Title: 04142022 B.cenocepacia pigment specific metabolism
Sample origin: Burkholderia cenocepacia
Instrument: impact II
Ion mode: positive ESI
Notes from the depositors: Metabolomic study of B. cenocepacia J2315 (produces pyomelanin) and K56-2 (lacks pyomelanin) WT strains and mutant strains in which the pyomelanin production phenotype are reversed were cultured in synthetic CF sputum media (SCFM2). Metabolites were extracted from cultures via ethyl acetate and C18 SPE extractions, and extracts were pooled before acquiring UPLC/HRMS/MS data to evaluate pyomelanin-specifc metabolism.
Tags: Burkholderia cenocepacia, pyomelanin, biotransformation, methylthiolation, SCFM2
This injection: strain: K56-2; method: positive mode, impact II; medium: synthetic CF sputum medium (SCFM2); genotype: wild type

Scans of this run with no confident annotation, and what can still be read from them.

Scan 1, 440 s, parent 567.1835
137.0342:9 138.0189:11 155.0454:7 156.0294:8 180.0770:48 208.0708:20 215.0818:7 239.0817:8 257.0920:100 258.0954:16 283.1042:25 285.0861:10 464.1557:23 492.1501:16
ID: Best ion formula, uncertain: C26H27N6O9+. Estimated probability 0.59.

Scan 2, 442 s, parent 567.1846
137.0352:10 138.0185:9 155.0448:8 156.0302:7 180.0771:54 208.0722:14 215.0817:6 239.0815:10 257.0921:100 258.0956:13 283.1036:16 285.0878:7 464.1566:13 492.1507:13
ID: Best ion formula, uncertain: C26H27N6O9+. Estimated probability 0.59.

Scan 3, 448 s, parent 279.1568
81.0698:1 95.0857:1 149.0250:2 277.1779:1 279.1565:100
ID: Best ion formula, uncertain: C14H24NaO4+. A better scan would help confirm this.

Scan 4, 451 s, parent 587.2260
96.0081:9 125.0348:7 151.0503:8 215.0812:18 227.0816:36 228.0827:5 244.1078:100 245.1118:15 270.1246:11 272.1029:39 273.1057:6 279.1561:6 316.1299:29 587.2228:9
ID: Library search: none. No formula scored well. Fragments with one fitting formula: 125.0348 C5H5N2O2+, 96.0081 C4H2NO2+.

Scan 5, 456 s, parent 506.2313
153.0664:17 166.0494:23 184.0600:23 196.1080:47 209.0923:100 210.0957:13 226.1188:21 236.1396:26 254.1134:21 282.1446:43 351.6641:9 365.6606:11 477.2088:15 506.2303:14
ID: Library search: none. No formula scored well. Fragments with one fitting formula: 166.0494 C8H8NO3+, 153.0664 C7H9N2O2+.

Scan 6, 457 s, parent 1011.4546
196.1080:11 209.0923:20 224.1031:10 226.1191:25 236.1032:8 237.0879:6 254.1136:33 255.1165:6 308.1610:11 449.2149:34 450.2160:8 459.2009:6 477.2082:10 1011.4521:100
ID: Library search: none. No formula scored well.

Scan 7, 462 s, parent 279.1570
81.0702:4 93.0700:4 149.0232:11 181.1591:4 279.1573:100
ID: Best ion formula, uncertain: C14H24NaO4+. A better scan would help confirm this. Estimated probability 0.89.
Structure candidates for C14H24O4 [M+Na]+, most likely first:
  0.20 CC(=O)OC1CC(C(C)C)C(OC(C)=O)CC1C
  0.04 [2-(1-acetyloxypentyl)cyclopentyl] acetate, CCCCC(OC(C)=O)C1CCCC1OC(C)=O
  0.76 none of these

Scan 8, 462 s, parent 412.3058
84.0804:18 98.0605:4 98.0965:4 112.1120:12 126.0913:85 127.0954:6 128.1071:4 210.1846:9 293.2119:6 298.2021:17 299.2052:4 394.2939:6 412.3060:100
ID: Best ion formula, uncertain: C23H42NO5+. A better scan would help confirm this. Estimated probability 0.75.

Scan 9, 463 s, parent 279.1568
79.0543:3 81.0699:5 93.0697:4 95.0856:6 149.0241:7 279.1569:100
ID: Best ion formula, uncertain: C14H24NaO4+. A better scan would help confirm this. Estimated probability 0.89.
Structure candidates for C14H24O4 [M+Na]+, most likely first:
  0.20 CC(=O)OC1CC(C(C)C)C(OC(C)=O)CC1C
  0.04 [2-(1-acetyloxypentyl)cyclopentyl] acetate, CCCCC(OC(C)=O)C1CCCC1OC(C)=O
  0.76 none of these

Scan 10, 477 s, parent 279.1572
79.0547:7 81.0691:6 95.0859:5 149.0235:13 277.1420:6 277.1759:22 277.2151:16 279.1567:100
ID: Best ion formula, uncertain: C14H24NaO4+.

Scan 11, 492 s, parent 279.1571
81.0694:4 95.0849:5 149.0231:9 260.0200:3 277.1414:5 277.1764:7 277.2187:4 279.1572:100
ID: Best ion formula, uncertain: C14H24NaO4+.

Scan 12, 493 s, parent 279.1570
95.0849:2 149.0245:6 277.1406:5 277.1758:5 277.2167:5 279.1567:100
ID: Best ion formula, uncertain: C14H24NaO4+. A better scan would help confirm this.

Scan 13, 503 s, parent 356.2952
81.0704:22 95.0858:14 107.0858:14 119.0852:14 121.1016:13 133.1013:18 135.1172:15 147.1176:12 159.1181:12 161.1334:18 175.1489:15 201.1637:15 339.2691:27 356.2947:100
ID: Ion C24H38NO+, likely [M+H-2H2O]+ of C24H41NO3; structure open. Estimated probability 0.81.
Structure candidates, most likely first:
  0.08 CC(CCC(N)=O)C1CCC2C3CC(O)C4CC(O)CCC4(C)C3CCC12C as [M+H-2H2O]+ (in silico)
  0.04 CC(CCC(N)=O)C1CCC2C3C(O)CC4CC(O)CCC4(C)C3CCC12C as [M+H-2H2O]+
  0.03 CC(CCC(N)=O)C1CCC2C3CC=C4CC(O)CCC4(C)C3CCC12C as [M+H-H2O]+
  0.85 none of these

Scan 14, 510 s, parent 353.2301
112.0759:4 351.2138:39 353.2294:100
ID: Best ion formula, uncertain: C18H34NaO5+. A better scan would help confirm this.

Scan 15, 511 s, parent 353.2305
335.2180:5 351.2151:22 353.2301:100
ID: Best ion formula, uncertain: C18H34NaO5+. A better scan would help confirm this.

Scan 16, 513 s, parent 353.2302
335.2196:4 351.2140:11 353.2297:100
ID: Best ion formula, uncertain: C18H34NaO5+. A better scan would help confirm this.

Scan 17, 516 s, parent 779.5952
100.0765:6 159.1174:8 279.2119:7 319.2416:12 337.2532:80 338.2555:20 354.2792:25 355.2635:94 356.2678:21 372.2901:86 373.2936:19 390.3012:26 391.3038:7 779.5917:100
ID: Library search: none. No formula scored well. Fragments with one fitting formula: 159.1174 C12H15+.

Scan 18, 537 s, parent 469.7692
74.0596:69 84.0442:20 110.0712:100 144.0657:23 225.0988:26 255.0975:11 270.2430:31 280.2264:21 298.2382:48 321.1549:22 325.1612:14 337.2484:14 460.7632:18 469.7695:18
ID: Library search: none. No formula scored well. Fragments with one fitting formula: 144.0657 C6H10NO3+, 110.0712 C5H8N3+, 84.0442 C4H6NO+, 74.0596 C3H8NO+.

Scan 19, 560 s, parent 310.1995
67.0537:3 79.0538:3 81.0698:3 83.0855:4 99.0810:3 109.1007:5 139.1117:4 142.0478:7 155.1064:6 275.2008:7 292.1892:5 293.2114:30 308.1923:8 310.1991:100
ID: Composition C15H29NNaO4+; not identified further. This ion alone may not settle the call.

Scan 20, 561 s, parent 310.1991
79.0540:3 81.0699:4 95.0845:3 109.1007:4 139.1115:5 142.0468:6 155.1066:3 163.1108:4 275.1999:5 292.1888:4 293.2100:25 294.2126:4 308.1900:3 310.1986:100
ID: Ion C15H29NNaO4+, likely [M+Na]+ of C15H29NO4; structure open. Likely class: Carboxylic acids and derivatives. This ion alone may not settle the call. Estimated probability 0.88.

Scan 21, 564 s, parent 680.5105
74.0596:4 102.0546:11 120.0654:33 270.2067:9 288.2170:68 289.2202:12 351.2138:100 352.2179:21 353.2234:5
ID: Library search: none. No formula scored well. Fragments with one fitting formula: 120.0654 C4H10NO3+, 102.0546 C4H8NO2+.

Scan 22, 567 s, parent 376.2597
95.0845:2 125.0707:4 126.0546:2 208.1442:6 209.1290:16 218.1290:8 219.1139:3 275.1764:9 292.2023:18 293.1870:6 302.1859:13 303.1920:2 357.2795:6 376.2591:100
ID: [M+H]+ of C21H33N3O3, probably CC(C)(C)C(=O)Nc1cc(NC(=O)C(C)(C)C)cc(NC(=O)C(C)(C)C)c1. Estimated probability 0.70.
Structure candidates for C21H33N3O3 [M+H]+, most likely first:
  0.70 CC(C)(C)C(=O)Nc1cc(NC(=O)C(C)(C)C)cc(NC(=O)C(C)(C)C)c1
  0.30 none of these

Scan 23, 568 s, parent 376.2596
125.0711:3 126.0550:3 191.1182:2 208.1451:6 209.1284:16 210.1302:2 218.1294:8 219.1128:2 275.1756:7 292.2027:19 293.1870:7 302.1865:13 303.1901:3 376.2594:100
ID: [M+H]+ of C21H33N3O3, probably CC(C)(C)C(=O)Nc1cc(NC(=O)C(C)(C)C)cc(NC(=O)C(C)(C)C)c1. Estimated probability 0.71.
Structure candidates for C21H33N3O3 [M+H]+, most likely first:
  0.71 CC(C)(C)C(=O)Nc1cc(NC(=O)C(C)(C)C)cc(NC(=O)C(C)(C)C)c1
  0.29 none of these

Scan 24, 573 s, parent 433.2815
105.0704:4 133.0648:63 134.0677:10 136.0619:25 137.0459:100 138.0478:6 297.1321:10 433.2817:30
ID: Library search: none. No formula scored well. Fragments with one fitting formula: 137.0459 C5H5N4O+, 136.0619 C5H6N5+.

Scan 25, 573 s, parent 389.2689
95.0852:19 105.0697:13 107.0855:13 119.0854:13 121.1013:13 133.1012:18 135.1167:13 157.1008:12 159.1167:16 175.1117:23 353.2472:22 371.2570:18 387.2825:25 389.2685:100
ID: Composition C24H37O4+; not identified further. Estimated probability 1.00.

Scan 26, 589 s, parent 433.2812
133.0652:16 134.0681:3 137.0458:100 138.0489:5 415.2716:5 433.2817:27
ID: Best ion formula, uncertain: C23H37N4O4+. Estimated probability 0.61.

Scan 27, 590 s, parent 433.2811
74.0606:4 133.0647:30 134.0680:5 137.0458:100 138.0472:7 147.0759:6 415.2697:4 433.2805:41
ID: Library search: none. Candidate ion formulas, none certain: C23H37N4O4+ 0.60. The first would be C23H36N4O4 as [M+H]+. Fragments with one fitting formula: 137.0458 C5H5N4O+.

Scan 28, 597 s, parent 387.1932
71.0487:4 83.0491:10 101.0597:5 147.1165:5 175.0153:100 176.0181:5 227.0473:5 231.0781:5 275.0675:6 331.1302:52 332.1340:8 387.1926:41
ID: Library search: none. Candidate ion formulas, none certain: C19H32O6P+ 0.62; C24H28NaO3+ 0.12. The first would be C19H31O6P as [M+H]+. Precursor loses C4H8 to 331.1302. Fragments with one fitting formula: 83.0491 C5H7O+.

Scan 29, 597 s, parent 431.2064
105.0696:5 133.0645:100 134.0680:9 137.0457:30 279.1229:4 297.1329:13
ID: Ion C24H31O7+, likely [M+H]+ of C24H30O7; structure open. Likely class: Benzene and substituted derivatives. Estimated probability 0.90.
